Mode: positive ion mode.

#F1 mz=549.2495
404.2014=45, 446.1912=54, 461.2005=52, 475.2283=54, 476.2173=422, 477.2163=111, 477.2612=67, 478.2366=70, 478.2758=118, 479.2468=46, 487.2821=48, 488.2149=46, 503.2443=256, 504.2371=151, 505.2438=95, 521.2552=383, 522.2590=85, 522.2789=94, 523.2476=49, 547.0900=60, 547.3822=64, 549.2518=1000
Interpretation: Likely formula C33H32N4O4 ([M+H]+, ion C33H33N4O4+). This scan alone may not settle the call. Eluted at 7.7 min.
Candidates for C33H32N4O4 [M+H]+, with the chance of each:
- C=Cc1c(C)c2cc3nc4c5c6nc(cc7[nH]c(cc1[nH]2)c(C)c7CC)C(C)=C6C(=O)OC5(O)C(=O)CCC4C3C 0.29
- C=CC1=C(C)c2cc3[nH]c(c4c5[nH]c(cc6nc(cc1n2)C(C)=C6CC)c(C)c5C(=O)OC4=O)C(CCC=O)C3C (in silico) 0.03
- not listed 0.68
Assigned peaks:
- 404.2014 = C29H26NO+
- 461.2005 = C29H25N4O2+
- 477.2163 = C31H29N2O3+
- 478.2366 = C32H32NO3+
- 479.2468 = C30H31N4O2+
- 503.2443 = C32H31N4O2+
- 521.2552 = C32H33N4O3+
- 549.2518 = precursor

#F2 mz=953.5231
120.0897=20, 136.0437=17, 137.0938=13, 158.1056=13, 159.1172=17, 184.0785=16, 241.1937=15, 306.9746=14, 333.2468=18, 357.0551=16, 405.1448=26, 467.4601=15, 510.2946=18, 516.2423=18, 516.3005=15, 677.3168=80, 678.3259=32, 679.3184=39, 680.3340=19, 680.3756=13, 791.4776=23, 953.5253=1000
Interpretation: Neutral losses: C6H10O5 to 791.4776. Low-mass fragments fit 159.1172 C12H15+. Eluted at 7.8 min.

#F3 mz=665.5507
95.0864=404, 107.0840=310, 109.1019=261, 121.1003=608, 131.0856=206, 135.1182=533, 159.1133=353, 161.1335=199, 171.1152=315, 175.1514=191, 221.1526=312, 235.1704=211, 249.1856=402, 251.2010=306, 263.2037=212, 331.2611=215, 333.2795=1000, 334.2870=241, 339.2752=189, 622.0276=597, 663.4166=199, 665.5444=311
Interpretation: The ion at 333.2795 would be the monomer if this is a proton-bound dimer. Low-mass fragments fit 161.1335 C12H17+, 135.1182 C10H15+, 131.0856 C10H11+, 109.1019 C8H13+, 95.0864 C7H11+. Eluted at 7.8 min.

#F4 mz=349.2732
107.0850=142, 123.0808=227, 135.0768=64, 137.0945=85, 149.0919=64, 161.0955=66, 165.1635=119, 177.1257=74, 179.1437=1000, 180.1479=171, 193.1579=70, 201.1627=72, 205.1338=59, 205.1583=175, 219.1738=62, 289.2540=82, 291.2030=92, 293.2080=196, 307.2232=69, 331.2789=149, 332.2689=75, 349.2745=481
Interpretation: Tentative composition C22H37O3+. Eluted at 7.8 min.
Candidates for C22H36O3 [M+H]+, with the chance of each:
- 12,15-Epoxy-13,14-dimethyleicosa-10,12,14-trienoic acid, CCCCCc1oc(C=CCCCCCCCCC(=O)O)c(C)c1C 0.14
- CCCC=Cc1oc(CCCCCCCCCCC(=O)O)c(C)c1C 0.09
- not listed 0.77
Assigned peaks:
- 107.0850 = C8H11+
- 123.0808 = C8H11O+
- 161.0955 = C11H13O+
- 165.1635 = C12H21+
- 179.1437 = C12H19O+
- 193.1579 = C13H21O+
- 201.1627 = C15H21+
- 205.1583 = C14H21O+
- 219.1738 = C15H23O+
- 289.2540 = C20H33O+
- 349.2745 = precursor

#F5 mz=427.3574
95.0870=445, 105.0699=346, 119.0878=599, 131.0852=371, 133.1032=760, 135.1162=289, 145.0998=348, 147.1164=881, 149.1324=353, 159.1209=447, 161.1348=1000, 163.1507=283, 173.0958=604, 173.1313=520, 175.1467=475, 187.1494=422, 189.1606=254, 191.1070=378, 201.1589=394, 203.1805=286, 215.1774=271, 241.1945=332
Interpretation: Tentative composition C29H47O2+. Eluted at 7.9 min.

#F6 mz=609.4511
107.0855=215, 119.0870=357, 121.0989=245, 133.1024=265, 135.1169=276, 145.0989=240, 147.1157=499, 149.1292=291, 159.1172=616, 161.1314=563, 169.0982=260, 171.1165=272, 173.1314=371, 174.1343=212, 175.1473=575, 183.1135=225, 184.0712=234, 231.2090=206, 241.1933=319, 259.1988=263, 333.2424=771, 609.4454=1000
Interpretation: Ranked ion formulas (unconfirmed): C37H62NaO5+, score 0.12. Low-mass fragments fit 159.1172 C12H15+, 135.1169 C10H15+, 133.1024 C10H13+, 107.0855 C8H11+. Eluted at 7.9 min.

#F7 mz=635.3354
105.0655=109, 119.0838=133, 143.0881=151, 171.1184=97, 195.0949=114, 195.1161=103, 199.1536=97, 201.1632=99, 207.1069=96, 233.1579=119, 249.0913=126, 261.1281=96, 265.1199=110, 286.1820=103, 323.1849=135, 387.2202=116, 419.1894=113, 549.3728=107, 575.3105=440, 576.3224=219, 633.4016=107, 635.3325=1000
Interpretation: Low-mass fragments fit 105.0655 C3H9N2O2+. Eluted at 8.0 min.

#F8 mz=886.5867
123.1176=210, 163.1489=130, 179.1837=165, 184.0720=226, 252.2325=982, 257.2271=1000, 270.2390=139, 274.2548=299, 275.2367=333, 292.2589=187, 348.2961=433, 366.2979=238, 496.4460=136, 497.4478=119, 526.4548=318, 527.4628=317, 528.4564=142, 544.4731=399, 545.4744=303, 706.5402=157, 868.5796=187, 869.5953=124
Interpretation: Neutral losses: H2O to 868.5796. Low-mass fragments fit 163.1489 C12H19+, 123.1176 C9H15+. Eluted at 8.0 min.

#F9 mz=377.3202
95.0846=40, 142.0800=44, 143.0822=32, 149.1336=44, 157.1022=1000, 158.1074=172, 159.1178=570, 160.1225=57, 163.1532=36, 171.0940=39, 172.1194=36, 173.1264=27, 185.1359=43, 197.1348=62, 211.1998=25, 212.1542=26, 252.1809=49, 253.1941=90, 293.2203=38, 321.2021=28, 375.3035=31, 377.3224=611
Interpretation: Composition C28H41+; not identified further. This scan alone may not settle the call. Eluted at 8.1 min.
Assigned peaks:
- 95.0846 = C7H11+
- 149.1336 = C11H17+
- 157.1022 = C12H13+
- 159.1178 = C12H15+
- 253.1941 = C19H25+
- 377.3224 = precursor

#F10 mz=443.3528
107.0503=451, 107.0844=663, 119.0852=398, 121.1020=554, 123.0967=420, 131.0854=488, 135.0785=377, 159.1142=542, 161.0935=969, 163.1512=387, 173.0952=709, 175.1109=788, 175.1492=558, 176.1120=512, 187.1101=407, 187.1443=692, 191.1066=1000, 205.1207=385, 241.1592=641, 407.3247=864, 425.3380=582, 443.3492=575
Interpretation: Tentative composition C29H47O3+. Eluted at 8.2 min.

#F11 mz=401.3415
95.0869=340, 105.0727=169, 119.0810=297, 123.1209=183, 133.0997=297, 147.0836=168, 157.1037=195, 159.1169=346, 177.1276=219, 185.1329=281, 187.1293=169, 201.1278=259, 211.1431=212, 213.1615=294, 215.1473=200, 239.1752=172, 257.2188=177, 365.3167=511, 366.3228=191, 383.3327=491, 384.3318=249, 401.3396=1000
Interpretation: Composition C27H45O2+; not identified further. Much of the strong signal is not assigned to this ion. Eluted at 8.2 min.

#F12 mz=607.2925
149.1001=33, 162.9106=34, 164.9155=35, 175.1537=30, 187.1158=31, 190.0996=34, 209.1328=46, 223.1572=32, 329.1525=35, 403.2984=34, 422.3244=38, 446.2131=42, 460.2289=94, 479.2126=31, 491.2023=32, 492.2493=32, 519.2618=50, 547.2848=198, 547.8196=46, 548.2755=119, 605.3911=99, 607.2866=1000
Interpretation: Unassigned. Eluted at 8.2 min.

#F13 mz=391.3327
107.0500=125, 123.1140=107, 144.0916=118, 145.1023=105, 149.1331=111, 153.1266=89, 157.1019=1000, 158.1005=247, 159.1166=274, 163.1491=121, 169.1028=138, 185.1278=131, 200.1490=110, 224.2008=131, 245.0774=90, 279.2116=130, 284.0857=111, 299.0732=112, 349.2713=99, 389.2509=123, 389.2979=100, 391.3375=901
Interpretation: Tentative composition C29H43+. This ion alone may not settle the call. Eluted at 8.2 min.
Assigned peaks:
- 145.1023 = C11H13+
- 149.1331 = C11H17+
- 157.1019 = C12H13+
- 159.1166 = C12H15+
- 163.1491 = C12H19+
- 169.1028 = C13H13+
- 279.2116 = C21H27+
- 391.3375 = precursor

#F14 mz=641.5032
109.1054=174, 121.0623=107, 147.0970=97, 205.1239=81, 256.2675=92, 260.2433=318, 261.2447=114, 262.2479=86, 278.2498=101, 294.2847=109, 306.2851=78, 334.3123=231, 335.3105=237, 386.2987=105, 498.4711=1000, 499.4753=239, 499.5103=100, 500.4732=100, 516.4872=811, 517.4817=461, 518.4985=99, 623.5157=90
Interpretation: Not annotated. Eluted at 8.2 min.

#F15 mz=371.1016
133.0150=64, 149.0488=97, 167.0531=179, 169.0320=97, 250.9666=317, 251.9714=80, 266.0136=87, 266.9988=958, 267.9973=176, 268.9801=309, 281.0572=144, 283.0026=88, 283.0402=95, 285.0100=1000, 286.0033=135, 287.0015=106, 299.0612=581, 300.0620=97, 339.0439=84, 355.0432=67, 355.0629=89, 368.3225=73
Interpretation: Likely siloxane background ion. Eluted at 8.3 min.

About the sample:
Organism or sample type: Oculina patagonica
MS platform: maXis
Treatment: coral with the two vibrios in separate membranes
Setting: 20 °C
Method: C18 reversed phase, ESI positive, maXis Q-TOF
Material: coral tissue
Project: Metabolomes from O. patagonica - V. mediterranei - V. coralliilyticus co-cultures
